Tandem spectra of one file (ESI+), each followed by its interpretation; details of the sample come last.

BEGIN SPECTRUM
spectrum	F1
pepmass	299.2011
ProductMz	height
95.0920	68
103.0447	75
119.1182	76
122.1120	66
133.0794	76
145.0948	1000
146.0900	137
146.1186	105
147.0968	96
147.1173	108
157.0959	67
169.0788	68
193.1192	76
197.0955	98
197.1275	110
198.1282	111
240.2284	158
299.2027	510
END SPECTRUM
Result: Ion formula probably C20H27O2+. This scan alone may not settle the call. Some main peaks are unassigned, so the spectrum may be mixed. RT = 308 s

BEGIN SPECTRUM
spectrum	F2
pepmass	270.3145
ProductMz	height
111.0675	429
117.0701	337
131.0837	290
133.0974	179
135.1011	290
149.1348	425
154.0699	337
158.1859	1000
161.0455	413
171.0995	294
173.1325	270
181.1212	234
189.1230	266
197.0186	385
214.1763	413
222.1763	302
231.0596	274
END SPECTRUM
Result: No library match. No formula scored well. RT = 349 s

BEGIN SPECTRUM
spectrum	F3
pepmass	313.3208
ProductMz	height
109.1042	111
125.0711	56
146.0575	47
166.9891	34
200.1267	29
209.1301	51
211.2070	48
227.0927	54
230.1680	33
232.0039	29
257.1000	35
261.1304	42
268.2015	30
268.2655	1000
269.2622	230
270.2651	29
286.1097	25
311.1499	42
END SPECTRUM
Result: Likely formula C19H40N2O ([M+H]+, ion C19H41N2O+). This scan alone may not settle the call. (p = 0.74). RT = 334 s.
Annotated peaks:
  268.2655: C17H34NO+ (C2H7N lost)
  211.2070: C14H27O+

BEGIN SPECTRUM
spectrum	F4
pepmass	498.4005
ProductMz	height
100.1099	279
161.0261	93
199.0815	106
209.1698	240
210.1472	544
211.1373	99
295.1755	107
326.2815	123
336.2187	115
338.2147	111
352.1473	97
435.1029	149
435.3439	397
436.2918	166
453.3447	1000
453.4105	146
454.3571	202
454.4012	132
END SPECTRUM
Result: Ion formula probably C25H56NO8+. This spectrum alone may not be enough to confirm it. Some main peaks are unassigned, so the spectrum may be mixed. RT = 194 s

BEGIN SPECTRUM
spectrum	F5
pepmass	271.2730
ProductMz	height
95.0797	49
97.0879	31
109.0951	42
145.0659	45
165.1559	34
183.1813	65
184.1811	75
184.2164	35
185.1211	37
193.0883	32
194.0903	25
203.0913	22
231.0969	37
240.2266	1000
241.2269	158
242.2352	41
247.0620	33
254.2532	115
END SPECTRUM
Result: The ion is C16H35N2O+. This scan alone may not settle the call. Some main peaks are unassigned, so the spectrum may be mixed. RT = 294 s

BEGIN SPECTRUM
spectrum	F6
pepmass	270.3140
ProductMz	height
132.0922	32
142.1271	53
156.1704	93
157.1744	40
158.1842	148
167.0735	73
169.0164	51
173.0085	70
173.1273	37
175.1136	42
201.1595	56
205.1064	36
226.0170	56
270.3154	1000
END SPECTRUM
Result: Ion formula probably C18H40N+. This scan alone may not settle the call. RT = 348 s

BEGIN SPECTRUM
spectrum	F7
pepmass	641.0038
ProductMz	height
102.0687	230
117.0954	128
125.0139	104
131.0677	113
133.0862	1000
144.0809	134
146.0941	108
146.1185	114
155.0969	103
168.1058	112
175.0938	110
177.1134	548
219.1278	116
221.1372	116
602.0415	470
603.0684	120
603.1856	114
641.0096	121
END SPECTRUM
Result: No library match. No formula scored well. Small ions: 146.1185 C7H16NO2+, 144.0809 C10H10N+. RT = 273 s

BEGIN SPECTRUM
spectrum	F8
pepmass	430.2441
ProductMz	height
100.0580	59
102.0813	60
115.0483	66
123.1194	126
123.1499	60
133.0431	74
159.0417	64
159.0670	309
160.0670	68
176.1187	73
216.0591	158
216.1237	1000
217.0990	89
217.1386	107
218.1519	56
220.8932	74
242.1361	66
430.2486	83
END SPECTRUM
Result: Likely COC(=O)CCC(=O)OCCN1C(C)(C)CC(OC(=O)CCC(=O)OC)CC1(C)C (C21H35NO8, [M+H]+). This scan alone may not settle the call. (p = 0.72). RT = 199 s.
Annotated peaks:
  430.2486: precursor
  216.1237: C10H18NO4+
  159.0670: C10H9NO+•
Candidates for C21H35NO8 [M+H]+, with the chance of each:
  COC(=O)CCC(=O)OCCN1C(C)(C)CC(OC(=O)CCC(=O)OC)CC1(C)C 0.72
  none of these 0.28

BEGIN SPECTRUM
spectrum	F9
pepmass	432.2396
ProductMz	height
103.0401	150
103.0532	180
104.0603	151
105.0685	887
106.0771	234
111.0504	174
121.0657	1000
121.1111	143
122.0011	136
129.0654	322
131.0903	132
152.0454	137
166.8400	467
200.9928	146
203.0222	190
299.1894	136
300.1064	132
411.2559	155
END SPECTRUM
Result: The ion is C24H34NO6+. This scan alone may not settle the call. RT = 300 s

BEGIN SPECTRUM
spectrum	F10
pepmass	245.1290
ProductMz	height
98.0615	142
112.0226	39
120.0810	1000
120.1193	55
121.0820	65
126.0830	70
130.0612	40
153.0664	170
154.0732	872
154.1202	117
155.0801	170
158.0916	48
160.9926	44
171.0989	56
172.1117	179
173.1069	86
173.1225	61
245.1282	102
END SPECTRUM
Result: Likely formula C14H16N2O2 ([M+H]+, ion C14H17N2O2+). This scan alone may not settle the call. (p = 0.85). RT = 185 s.
Annotated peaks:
  245.1282: precursor
  173.1069: C11H13N2+ (C3H4O2 lost)
  172.1117: C12H14N+ (C2H3NO2 lost)
  154.0732: C7H10N2O2+•
  153.0664: C7H9N2O2+ (C7H8 lost)
  120.0810: C8H10N+
Candidates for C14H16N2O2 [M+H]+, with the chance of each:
  cyclo(L-Phe-D-Pro), O=C1NC(Cc2ccccc2)C(=O)N2CCCC12 0.23
  none of these 0.77

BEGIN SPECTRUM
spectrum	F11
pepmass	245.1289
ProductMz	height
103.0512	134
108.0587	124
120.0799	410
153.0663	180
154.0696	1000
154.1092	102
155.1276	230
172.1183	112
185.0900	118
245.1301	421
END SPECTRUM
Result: The ion is C14H17N2O2+. Some main peaks are unassigned, so the spectrum may be mixed. RT = 179 s

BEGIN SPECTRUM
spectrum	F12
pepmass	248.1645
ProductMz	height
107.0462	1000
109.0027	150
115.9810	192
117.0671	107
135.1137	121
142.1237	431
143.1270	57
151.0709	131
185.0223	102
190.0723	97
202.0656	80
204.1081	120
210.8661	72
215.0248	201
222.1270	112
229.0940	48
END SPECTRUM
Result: Ion formula probably C15H22NO2+. Some main peaks are unassigned, so the spectrum may be mixed. RT = 284 s

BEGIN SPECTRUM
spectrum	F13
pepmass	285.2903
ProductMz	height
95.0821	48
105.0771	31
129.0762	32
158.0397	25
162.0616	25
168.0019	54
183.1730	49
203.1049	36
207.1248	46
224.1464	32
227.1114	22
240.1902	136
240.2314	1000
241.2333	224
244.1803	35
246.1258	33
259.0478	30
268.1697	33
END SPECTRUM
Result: Ion formula probably C17H37N2O+. (p = 0.65). RT = 295 s.
Annotated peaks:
  240.2314: C15H30NO+ (C2H7N lost)
Candidates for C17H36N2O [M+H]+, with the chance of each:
  N-[3-(Dimethylamino)propyl]dodecanamide, CCCCCCCCCCCC(=O)NCCCN(C)C 0.16
  N-[2-(dimethylamino)ethyl]tridecanamide, CCCCCCCCCCCCC(=O)NCCN(C)C 0.05
  none of these 0.79

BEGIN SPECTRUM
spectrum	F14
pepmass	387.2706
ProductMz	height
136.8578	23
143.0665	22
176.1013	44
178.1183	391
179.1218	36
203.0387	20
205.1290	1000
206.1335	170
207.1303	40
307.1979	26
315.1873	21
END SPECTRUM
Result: Ion formula probably C20H36N4NaO2+. This scan alone may not settle the call. Some main peaks are unassigned, so the spectrum may be mixed. RT = 212 s

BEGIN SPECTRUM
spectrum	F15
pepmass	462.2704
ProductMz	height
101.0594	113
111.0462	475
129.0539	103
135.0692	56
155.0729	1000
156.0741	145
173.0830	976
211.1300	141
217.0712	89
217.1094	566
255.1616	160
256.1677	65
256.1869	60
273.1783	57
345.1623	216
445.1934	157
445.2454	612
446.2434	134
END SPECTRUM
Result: Ion formula probably C22H40NO9+. (p = 0.65). RT = 325 s.
Annotated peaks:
  445.2454: C22H37O9+ (NH3 lost)
  217.1094: C13H15NO2+•
  217.0712: C9H13O6+
  173.0830: C11H11NO+•
  155.0729: C11H9N+•
  129.0539: C6H9O3+
  101.0594: C5H9O2+

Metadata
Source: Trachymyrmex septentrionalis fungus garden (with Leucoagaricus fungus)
MS platform: maXis
Study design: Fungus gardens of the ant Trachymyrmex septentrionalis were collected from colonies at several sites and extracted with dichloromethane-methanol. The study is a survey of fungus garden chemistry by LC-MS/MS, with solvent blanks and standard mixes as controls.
This injection: setting: North Carolina (colony collection site); material: fungus garden; latitude and longitude as deposited: 34.68 N, 78.60 W; extract: dichloromethane-methanol 2:1; health: healthy; method: UPLC C18 reversed phase, maXis Q-TOF, ESI positive
Dataset: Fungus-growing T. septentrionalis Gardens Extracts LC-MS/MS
Keywords: Trachymyrmex septentrionalis
